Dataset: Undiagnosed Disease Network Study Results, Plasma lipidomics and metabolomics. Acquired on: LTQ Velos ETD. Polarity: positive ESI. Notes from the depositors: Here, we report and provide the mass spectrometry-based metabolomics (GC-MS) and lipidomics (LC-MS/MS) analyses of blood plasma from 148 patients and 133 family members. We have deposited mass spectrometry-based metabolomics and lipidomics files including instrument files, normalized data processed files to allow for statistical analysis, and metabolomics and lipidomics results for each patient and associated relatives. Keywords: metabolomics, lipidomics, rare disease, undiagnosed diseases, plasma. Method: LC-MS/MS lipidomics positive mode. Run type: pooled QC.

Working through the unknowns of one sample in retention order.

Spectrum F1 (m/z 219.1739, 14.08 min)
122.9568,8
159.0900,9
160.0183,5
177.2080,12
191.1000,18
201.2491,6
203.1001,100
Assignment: Best ion formula, uncertain: C15H23O+. A better scan would help confirm this. Some main peaks are unassigned, so the spectrum may be mixed.

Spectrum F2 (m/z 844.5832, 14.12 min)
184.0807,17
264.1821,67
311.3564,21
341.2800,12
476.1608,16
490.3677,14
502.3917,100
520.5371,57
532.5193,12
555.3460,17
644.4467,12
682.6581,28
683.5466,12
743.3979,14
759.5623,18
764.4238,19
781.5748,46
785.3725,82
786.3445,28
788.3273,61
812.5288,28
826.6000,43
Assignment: A weak lead: PA 46:9, C49H79O8P, [M+NH4]+.

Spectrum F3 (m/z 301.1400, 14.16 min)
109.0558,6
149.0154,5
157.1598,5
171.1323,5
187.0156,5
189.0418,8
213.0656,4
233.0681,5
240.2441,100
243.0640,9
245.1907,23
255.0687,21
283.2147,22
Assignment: Composition C16H22NaO4+; not identified further. This ion alone may not settle the call.
